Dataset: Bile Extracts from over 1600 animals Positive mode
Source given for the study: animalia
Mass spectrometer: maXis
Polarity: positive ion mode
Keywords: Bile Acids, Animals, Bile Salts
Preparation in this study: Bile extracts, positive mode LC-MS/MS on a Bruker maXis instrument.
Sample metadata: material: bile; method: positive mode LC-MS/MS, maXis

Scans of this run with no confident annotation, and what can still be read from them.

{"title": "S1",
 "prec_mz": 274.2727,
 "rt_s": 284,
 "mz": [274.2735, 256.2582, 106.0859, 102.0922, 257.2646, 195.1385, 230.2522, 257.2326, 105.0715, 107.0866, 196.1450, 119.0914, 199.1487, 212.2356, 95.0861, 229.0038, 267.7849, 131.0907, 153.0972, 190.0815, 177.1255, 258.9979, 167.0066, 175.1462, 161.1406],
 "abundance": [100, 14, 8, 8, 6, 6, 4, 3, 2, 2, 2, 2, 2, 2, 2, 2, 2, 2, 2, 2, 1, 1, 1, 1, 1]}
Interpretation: Best ion formula, uncertain: C16H36NO2+.

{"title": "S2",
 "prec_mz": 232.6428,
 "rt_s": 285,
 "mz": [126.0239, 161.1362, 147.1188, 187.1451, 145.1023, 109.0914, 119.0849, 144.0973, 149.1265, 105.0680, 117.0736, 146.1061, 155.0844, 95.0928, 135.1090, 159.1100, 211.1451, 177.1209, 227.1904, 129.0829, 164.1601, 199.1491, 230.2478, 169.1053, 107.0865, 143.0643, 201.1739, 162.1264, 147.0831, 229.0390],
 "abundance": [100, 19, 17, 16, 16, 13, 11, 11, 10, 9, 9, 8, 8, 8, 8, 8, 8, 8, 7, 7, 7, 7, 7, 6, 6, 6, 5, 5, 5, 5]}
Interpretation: No confident match or formula.

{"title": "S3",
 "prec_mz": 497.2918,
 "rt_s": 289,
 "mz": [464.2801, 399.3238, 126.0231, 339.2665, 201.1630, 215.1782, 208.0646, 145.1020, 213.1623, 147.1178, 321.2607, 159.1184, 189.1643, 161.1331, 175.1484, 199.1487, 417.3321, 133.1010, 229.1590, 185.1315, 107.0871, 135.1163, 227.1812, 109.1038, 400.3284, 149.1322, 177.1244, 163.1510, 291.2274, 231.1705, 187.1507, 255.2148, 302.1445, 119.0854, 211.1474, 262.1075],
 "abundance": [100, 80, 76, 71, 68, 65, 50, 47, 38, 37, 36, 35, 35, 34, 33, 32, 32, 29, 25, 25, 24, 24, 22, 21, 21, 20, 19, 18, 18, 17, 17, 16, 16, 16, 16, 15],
 "ion": ["", "C27H43O2+ (H2O4S lost)", "", "C24H35O+", "C15H21+", "C16H23+", "", "C11H13+", "C16H21+", "C11H15+", "C21H37S+", "", "C14H21+", "C12H17+", "C13H19+", "C15H19+", "C27H45O3+ (SO3 lost)", "C10H13+", "", "C14H17+", "C8H11+", "C10H15+", "", "", "", "C11H17+", "", "", "", "", "C11H23S+", "C16H31S+", "", "C9H11+", "C16H19+", ""]}
Interpretation: The ion is C27H45O6S+. Class: Steroids and steroid derivatives.

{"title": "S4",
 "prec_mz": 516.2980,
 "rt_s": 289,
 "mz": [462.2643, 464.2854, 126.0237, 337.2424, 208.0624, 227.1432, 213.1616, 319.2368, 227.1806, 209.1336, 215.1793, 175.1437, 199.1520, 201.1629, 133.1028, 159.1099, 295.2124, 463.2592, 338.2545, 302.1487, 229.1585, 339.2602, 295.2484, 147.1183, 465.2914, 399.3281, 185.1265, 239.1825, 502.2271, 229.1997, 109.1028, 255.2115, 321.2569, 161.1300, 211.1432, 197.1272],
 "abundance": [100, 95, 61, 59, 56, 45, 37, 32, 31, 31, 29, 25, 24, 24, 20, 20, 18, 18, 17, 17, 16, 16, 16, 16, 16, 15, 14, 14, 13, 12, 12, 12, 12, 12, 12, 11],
 "ion": ["C26H40NO4S+ (3 H2O lost)", "", "", "C17H37O4S+", "", "C16H19O+", "C16H21+", "", "", "", "C16H23+", "", "C12H23S+", "C15H21+", "", "", "C14H31O6+", "", "", "", "C16H21O+", "", "", "", "", "", "", "C15H27S+", "", "C14H29S+", "C8H13+", "", "", "", "", ""]}
Interpretation: Likely Taurocholic acid, CC(CCC(=O)NCCS(=O)(=O)O)C1CCC2C3C(O)CC4CC(O)CCC4(C)C3CC(O)C12C or a close isomer (C26H45NO7S, [M+H]+). Class: Steroids and steroid derivatives.
Structure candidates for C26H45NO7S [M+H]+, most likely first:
  31% Taurocholic acid, CC(CCC(=O)NCCS(=O)(=O)O)C1CCC2C3C(O)CC4CC(O)CCC4(C)C3CC(O)C12C
  4% CC(CCC(=O)NCCS(=O)(=O)O)C1CCC2C3(O)CCC4CC(O)CCC4(C)C3CC(O)C12C
  3% CC(CCC(=O)NCCS(=O)(=O)O)C1CCC2C3C(O)CC4CC(O)CCC4(C)C3C(O)CC12C
  3% CC(CCC(=O)NCCS(=O)(=O)O)C1CCC2C3CC(O)C4CC(O)CCC4(C)C3CC(O)C12C
  59% other

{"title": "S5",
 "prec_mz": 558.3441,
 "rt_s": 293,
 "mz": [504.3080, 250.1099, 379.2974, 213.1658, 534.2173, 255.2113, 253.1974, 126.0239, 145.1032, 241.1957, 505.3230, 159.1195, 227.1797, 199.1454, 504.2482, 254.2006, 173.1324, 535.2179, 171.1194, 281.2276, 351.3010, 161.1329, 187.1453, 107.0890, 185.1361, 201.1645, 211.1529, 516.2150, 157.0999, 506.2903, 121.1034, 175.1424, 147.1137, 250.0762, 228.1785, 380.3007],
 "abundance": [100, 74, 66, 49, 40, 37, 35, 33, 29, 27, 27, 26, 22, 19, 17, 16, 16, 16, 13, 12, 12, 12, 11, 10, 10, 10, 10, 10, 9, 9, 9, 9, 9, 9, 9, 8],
 "ion": ["C29H46NO4S+ (3 H2O lost)", "", "C27H39O+", "", "", "", "", "", "C8H17S+", "", "C26H49O7S+ (C3H3N lost)", "C9H19S+", "", "C15H19+", "", "", "C13H17+", "", "C10H19S+", "", "C26H39+", "C12H17+", "", "", "C11H21S+", "", "C13H23S+", "", "C12H13+", "C28H44NO5S+ (CH8O2 lost)", "", "", "", "C9H16NO5S+", "C13H26NS+", ""]}
Interpretation: [M+H]+ of C29H51NO7S; a weak lead is CC(CCCC(C)C1CCC2C3C(O)CC4CC(O)CCC4(C)C3CC(O)C12C)C(=O)NCCS(=O)(=O)O or something close to it. Class: Steroids and steroid derivatives.
Structure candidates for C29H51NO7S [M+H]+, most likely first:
  27% CC(CCCC(C)C1CCC2C3C(O)CC4CC(O)CCC4(C)C3CC(O)C12C)C(=O)NCCS(=O)(=O)O
  6% CC(CCCC(C)C1C(O)CC2C3C(O)CC4CC(O)CCC4(C)C3CCC21C)C(=O)NCCS(=O)(=O)O (in silico)
  5% CC(CCCC(C)C1CCC2C3C(O)CC4CC(O)CC(O)C4(C)C3CCC12C)C(=O)NCCS(=O)(=O)O
  62% other

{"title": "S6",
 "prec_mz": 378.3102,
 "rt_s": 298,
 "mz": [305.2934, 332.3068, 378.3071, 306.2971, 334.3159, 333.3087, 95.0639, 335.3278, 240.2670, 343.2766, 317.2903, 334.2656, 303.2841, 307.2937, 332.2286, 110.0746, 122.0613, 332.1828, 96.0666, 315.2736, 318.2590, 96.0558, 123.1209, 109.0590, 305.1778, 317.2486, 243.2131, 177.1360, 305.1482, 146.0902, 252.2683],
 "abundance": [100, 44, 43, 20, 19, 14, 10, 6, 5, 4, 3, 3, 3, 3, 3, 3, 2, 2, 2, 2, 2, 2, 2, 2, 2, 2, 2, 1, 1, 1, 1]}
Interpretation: Neutral losses: CH2O2 to 332.3068. Formula candidates: C22H40N3O2+ (45% of fragment height).

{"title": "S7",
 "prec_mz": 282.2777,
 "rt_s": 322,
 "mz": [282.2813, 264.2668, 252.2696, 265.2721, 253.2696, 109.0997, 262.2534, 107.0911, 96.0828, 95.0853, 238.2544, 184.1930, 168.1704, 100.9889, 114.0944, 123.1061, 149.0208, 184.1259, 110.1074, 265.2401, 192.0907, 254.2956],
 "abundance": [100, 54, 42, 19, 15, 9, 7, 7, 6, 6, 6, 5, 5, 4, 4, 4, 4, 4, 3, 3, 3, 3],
 "ion": ["C18H36NO+ precursor", "C18H34N+ (H2O lost)", "C17H34N+ (CH2O lost)", "", "", "C8H13+", "", "", "", "C7H11+", "C16H32N+ (C2H4O lost)", "", "", "", "", "", "", "", "", "", "", ""]}
Interpretation: The ion is C18H36NO+. A better scan would help confirm this.

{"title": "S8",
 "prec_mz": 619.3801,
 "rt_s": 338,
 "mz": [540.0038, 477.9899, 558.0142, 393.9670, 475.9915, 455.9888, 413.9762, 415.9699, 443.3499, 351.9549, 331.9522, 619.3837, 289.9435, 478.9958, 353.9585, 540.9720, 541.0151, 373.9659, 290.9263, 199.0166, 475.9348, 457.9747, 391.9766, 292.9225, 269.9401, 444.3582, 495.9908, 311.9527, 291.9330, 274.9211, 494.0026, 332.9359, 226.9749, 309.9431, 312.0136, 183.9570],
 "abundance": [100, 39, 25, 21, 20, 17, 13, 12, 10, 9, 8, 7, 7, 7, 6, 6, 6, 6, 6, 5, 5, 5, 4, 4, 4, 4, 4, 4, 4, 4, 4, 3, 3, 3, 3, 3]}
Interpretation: Best ion formula, uncertain: C35H55O9+. A better scan would help confirm this. Some main peaks are unassigned, so the spectrum may be mixed.

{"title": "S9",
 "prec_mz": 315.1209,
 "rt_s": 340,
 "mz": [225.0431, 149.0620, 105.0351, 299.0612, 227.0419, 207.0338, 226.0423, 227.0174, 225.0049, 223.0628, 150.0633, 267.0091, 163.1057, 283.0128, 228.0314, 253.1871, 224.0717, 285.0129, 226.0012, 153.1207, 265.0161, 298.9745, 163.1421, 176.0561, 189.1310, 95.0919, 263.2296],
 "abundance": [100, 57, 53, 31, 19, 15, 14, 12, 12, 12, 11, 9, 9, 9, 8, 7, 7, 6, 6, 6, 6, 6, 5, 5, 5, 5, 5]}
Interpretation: The ion is C18H19O5+. A better scan would help confirm this. Some main peaks are unassigned, so the spectrum may be mixed.

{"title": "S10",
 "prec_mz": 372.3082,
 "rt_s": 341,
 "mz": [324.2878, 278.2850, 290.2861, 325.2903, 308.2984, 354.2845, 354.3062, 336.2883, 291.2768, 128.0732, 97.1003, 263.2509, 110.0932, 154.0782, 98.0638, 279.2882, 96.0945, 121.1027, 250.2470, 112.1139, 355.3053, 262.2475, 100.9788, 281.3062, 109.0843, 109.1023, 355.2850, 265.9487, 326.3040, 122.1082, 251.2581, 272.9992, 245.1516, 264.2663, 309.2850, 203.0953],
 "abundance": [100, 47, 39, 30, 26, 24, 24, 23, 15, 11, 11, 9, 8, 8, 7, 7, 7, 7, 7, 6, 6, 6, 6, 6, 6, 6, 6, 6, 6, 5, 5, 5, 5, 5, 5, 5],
 "ion": ["C20H38NO2+ (CH4O2 lost)", "C19H36N+ (C2H6O4 lost)", "C20H36N+ (CH6O4 lost)", "", "", "", "", "C21H38NO2+ (2 H2O lost)", "", "", "C7H13+", "", "", "", "", "", "", "C9H13+", "", "", "", "", "", "", "", "C8H13+", "", "", "C20H40NO2+ (CH2O2 lost)", "", "", "", "", "C18H34N+", "", ""]}
Interpretation: Best ion formula, uncertain: C21H42NO4+.

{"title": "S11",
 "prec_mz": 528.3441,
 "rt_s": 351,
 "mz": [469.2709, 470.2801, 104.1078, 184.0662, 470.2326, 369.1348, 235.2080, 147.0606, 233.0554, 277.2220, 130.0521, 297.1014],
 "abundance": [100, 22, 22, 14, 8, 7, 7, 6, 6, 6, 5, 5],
 "ion": ["C23H43NaO6P+ (C3H9N lost)", "", "C5H14NO+", "", "", "", "C16H27O+", "", "", "", "", ""]}
Interpretation: Probably LPC O-18:2, C26H52NO6P, as [M+Na]+. This ion alone may not settle the call.

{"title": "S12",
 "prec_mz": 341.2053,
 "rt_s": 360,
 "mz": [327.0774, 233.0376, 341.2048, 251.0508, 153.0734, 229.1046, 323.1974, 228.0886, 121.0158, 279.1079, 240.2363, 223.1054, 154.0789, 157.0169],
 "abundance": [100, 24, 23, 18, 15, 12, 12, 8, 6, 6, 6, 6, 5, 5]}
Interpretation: Best ion formula, uncertain: C20H30NaO3+. This ion alone may not settle the call. Some main peaks are unassigned, so the spectrum may be mixed.

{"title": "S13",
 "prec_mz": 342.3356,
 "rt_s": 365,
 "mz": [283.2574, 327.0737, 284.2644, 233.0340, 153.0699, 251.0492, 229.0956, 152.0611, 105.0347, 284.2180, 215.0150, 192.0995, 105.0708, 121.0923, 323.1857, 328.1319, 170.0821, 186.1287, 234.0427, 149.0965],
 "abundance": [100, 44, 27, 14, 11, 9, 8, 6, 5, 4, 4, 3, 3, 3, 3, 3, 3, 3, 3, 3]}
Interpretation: Best ion formula, uncertain: C21H44NO2+. Some main peaks are unassigned, so the spectrum may be mixed.

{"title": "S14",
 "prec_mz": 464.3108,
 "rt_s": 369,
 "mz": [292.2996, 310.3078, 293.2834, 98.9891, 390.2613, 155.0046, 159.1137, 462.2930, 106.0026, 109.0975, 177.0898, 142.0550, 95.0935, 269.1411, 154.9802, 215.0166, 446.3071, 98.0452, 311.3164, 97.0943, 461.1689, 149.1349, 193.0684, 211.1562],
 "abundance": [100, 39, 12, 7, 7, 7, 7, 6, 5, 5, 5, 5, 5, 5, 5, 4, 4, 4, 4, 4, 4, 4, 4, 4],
 "ion": ["C20H38N+", "C20H40NO+", "C20H37O+", "", "", "", "", "", "", "", "C11H13O2+", "", "", "", "", "", "C23H45NO5P+ (H2O lost)", "", "", "", "", "", "", ""]}
Interpretation: Likely formula C23H46NO6P ([M+H]+, ion C23H47NO6P+). Class: Glycerophospholipids.

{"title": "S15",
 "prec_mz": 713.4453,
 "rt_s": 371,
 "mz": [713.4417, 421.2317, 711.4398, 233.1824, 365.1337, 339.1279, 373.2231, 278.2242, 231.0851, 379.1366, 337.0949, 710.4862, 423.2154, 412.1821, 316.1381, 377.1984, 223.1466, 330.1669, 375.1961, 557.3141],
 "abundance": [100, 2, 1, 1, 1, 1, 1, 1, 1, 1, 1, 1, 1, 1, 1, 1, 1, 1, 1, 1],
 "ion": ["C36H66NaO12+ precursor", "", "", "", "", "", "", "", "", "", "", "", "C17H36NaO10+", "", "", "C21H29O6+", "", "", "", ""]}
Interpretation: Best ion formula, uncertain: C36H66NaO12+. This ion alone may not settle the call.

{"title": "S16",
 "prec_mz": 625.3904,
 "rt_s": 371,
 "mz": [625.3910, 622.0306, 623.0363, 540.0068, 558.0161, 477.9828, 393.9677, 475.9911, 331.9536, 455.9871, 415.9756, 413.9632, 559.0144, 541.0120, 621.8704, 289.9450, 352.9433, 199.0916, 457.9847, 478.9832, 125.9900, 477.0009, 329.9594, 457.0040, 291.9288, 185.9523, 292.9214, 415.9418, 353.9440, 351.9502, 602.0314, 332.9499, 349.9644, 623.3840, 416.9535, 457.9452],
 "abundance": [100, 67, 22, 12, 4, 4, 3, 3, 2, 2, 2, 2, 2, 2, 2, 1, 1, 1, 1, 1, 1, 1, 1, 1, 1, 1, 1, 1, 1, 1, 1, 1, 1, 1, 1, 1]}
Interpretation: The ion is C32H58NaO10+. This ion alone may not settle the call.
